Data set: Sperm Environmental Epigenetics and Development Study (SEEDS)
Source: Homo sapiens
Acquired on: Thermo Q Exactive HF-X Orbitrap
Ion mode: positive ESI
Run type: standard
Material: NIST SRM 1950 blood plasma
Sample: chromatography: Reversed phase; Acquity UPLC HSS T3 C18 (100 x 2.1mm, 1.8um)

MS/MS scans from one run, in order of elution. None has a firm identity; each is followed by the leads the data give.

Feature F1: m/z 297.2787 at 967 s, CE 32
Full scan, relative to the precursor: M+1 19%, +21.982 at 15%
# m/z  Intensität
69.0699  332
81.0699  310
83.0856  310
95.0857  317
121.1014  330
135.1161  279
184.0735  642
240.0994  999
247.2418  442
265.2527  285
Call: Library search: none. Formula: undetermined. Precursor loses CH4O to 265.2527. Small ions: 95.0857 C7H11+, 83.0856 C6H11+, 81.0699 C6H9+, 69.0699 C5H9+.

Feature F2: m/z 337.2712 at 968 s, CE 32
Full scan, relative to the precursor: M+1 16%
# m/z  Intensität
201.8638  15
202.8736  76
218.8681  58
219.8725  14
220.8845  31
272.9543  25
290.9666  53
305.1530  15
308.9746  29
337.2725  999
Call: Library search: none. Formula: undetermined.

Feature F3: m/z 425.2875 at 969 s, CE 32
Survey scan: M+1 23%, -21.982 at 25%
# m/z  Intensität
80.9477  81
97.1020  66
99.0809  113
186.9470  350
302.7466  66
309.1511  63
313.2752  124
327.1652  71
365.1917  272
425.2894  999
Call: Ion formula C22H42NaO6+; adduct and structure open. Another ion of the same compound would help confirm this.

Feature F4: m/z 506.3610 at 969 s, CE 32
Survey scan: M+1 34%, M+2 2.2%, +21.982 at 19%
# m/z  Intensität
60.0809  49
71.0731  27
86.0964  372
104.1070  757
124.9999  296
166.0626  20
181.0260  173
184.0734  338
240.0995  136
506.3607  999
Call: Fragment formulas: 184.0734 C5H15NO4P+, 124.9999 C2H6O4P+, 104.1070 C5H14NO+, 86.0964 C5H12N+. A weak lead: LPC O-18:2, C26H52NO6P, [M+H]+.

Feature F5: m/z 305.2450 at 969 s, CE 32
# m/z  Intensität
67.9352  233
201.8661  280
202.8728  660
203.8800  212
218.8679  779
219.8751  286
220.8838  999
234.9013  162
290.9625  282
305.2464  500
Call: Ion formula C18H34NaO2+; adduct and structure open. Another ion of the same compound would help confirm this. Some main peaks are unassigned, so the spectrum may be mixed. The spectrum may be mixed.

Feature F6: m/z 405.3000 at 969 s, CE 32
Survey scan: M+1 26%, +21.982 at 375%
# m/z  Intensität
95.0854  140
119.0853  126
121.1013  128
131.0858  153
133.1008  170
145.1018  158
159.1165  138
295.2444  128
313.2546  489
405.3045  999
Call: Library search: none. Formula: undetermined. Small ions: 159.1165 C12H15+, 145.1018 C11H13+, 133.1008 C10H13+, 131.0858 C10H11+, 121.1013 C9H13+, 119.0853 C9H11+, 95.0854 C7H11+.

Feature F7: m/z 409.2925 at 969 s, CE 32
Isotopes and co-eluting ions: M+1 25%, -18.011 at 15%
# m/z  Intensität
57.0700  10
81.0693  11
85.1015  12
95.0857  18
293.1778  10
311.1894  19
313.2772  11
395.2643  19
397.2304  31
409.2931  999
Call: Ion formula C22H42NaO5+; adduct and structure open. Another ion of the same compound would help confirm this.

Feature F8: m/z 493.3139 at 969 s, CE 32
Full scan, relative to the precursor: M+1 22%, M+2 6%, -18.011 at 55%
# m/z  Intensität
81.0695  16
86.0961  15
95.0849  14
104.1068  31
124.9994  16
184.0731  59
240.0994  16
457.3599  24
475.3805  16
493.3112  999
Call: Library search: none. Formula: undetermined. Small ions: 104.1068 C5H14NO+, 86.0961 C5H12N+, 81.0695 C6H9+.

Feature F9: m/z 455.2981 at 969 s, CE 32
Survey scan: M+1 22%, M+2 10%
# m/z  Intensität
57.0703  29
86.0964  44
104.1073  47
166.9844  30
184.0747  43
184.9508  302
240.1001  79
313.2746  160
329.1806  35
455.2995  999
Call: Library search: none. Formula: undetermined. Small ions: 104.1073 C5H14NO+, 86.0964 C5H12N+, 57.0703 C4H9+.

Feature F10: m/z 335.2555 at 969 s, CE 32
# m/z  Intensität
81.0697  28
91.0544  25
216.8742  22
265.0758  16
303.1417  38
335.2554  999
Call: Best ion formula, uncertain: C19H36NaO3+. Another ion of the same compound would help confirm this. The spectrum may be mixed.

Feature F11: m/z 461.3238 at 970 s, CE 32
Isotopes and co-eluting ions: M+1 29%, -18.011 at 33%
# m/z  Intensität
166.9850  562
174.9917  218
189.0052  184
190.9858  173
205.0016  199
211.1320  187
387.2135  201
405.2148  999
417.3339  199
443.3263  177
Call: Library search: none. Formula: undetermined. Precursor loses CO2 to 417.3339.

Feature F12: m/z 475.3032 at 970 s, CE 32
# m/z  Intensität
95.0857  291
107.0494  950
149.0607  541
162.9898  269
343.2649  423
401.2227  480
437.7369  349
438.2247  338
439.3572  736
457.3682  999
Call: Ion formula C26H44NaO6+; adduct and structure open. Another ion of the same compound would help confirm this.

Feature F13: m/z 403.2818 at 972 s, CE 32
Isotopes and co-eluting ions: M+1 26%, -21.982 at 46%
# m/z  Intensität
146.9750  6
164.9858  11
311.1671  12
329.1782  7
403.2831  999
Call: Ion formula C23H40NaO4+; adduct and structure open. Another ion of the same compound would help confirm this.

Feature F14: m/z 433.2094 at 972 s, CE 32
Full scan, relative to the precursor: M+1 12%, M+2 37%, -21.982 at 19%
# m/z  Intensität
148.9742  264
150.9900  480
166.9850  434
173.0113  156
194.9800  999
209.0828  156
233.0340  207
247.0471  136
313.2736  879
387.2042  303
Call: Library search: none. Formula: undetermined. Precursor loses CH2O2 to 387.2042.

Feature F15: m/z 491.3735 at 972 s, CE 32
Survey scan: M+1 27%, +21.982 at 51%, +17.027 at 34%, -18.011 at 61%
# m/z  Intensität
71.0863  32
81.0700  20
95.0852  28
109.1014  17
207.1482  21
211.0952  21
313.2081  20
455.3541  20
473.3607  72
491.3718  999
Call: Fragment formulas: 95.0852 C7H11+, 71.0863 C5H11+. Ion formula C30H51O5+; adduct and structure open.

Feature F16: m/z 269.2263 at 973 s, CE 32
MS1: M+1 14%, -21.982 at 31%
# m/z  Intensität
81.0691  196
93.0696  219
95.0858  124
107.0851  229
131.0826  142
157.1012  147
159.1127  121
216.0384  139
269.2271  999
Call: Fragments: 157.1012 C12H13+, 107.0851 C8H11+, 93.0696 C7H9+, 81.0691 C6H9+. Best ion formula, uncertain: C20H29+.

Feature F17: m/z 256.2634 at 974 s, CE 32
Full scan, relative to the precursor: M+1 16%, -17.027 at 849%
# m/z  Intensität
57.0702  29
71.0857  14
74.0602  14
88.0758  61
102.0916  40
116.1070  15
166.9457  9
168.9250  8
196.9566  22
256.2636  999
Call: Peaks explained: 116.1070 C6H14NO+, 102.0916 C5H12NO+, 88.0758 C4H10NO+, 57.0702 C4H9+. [M+H]+ of C16H33NO; probably Palmitamide, CCCCCCCCCCCCCCCC(N)=O or a near isomer. Class: Fatty Acyls.
Chance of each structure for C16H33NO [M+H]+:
- Palmitamide, CCCCCCCCCCCCCCCC(N)=O: 84%
- other: 16%

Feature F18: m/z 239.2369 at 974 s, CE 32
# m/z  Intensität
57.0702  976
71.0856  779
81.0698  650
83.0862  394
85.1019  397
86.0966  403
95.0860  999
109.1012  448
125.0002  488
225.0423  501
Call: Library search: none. Formula: undetermined. Small ions: 109.1012 C8H13+, 95.0860 C7H11+, 83.0862 C6H11+, 81.0698 C6H9+, 71.0856 C5H11+, 57.0702 C4H9+. The spectrum may be mixed.

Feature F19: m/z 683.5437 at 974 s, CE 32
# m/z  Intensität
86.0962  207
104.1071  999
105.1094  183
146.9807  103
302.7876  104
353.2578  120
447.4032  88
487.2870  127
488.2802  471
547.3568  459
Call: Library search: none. Formula: undetermined. Small ions: 104.1071 C5H14NO+, 86.0962 C5H12N+.

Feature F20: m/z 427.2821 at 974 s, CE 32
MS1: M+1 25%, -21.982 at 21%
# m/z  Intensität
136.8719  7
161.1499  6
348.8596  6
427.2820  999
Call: Ion formula C25H40NaO4+; adduct and structure open. Another ion of the same compound would help confirm this.

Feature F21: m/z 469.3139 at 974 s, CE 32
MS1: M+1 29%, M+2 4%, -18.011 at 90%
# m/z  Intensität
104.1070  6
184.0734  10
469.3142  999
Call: Best ion formula, uncertain: C22H47NO7P+. What was isolated is the M+1 isotope of that ion.

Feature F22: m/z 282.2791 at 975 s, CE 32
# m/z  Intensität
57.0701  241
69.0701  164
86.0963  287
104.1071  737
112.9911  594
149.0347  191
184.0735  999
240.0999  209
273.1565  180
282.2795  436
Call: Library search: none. Formula: undetermined. Small ions: 104.1071 C5H14NO+, 86.0963 C5H12N+, 69.0701 C5H9+, 57.0701 C4H9+. The spectrum may be mixed.

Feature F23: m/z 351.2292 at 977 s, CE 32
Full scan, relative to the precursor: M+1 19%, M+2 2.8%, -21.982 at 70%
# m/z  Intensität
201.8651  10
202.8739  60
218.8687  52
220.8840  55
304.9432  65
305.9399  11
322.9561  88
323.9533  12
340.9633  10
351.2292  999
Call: Ion formula C22H32NaO2+; adduct and structure open. Another ion of the same compound would help confirm this.

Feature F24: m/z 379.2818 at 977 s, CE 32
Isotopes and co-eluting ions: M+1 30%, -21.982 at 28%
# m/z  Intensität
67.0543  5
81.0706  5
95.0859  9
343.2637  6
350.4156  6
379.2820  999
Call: Fragment formulas: 95.0859 C7H11+, 81.0706 C6H9+, 67.0543 C5H7+. Best ion formula, uncertain: C21H40NaO4+.

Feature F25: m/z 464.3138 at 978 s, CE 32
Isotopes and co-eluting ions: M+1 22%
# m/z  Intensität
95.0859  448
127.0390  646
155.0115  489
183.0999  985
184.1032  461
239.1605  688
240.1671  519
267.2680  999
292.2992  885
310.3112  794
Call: Ion formula C23H47NO6P+; adduct and structure open. This scan alone may not settle the call.

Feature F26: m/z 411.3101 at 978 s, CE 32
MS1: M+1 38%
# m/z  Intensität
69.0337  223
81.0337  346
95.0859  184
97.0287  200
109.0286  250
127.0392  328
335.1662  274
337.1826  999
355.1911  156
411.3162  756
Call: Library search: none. Formula: undetermined. Small ions: 127.0392 C6H7O3+, 109.0286 C6H5O2+, 97.0287 C5H5O2+, 95.0859 C7H11+, 81.0337 C5H5O+, 69.0337 C4H5O+.

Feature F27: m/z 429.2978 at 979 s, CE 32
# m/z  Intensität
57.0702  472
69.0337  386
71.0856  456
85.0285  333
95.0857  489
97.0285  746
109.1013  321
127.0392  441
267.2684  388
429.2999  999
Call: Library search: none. Ranked ion formulas (unconfirmed): C25H42NaO4+ (score 0.67, explains 96%). Top candidate: [M+Na]+ of C25H42O4. If C25H42NaO4+: fragments: 97.0285 C5H5O2+, 95.0857 C7H11+, 71.0856 C5H11+, 57.0702 C4H9+. The spectrum may be mixed.

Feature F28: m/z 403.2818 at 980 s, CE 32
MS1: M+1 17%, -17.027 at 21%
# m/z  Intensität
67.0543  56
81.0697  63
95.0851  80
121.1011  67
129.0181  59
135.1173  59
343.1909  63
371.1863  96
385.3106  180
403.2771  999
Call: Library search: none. Formula: undetermined. Small ions: 135.1173 C10H15+, 121.1011 C9H13+, 95.0851 C7H11+, 81.0697 C6H9+, 67.0543 C5H7+.

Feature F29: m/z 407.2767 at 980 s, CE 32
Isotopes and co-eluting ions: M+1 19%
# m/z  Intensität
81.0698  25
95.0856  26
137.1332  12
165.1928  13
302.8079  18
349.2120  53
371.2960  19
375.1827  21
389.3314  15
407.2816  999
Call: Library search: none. Formula: undetermined. Small ions: 137.1332 C10H17+, 95.0856 C7H11+, 81.0698 C6H9+.

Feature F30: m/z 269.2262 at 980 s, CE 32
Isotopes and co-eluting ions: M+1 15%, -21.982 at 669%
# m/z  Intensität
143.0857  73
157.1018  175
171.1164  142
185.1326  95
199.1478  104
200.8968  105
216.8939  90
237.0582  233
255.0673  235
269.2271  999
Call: Ion formula C20H29+; adduct and structure open. Another ion of the same compound would help confirm this.

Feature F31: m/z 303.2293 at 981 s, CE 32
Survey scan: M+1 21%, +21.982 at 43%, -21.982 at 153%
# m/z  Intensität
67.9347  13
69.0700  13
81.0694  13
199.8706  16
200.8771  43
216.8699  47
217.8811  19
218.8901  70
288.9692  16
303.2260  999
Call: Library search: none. Formula: undetermined. Small ions: 81.0694 C6H9+, 69.0700 C5H9+.

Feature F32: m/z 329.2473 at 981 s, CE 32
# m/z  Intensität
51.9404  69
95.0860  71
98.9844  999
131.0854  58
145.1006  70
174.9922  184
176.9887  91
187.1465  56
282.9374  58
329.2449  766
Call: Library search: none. Formula: undetermined. Small ions: 131.0854 C10H11+, 95.0860 C7H11+. The spectrum may be mixed.

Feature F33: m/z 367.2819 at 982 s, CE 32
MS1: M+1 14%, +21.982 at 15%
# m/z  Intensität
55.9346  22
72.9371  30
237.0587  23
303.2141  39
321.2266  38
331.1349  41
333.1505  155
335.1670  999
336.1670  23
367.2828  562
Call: Ion formula C20H40NaO4+; adduct and structure open. Another ion of the same compound would help confirm this. Some main peaks are unassigned, so the spectrum may be mixed.

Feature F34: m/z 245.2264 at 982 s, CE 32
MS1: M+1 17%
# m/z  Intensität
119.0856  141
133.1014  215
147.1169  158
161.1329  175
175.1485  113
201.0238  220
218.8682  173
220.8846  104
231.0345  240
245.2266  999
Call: Ion formula C18H29+; adduct and structure open. Another ion of the same compound would help confirm this.
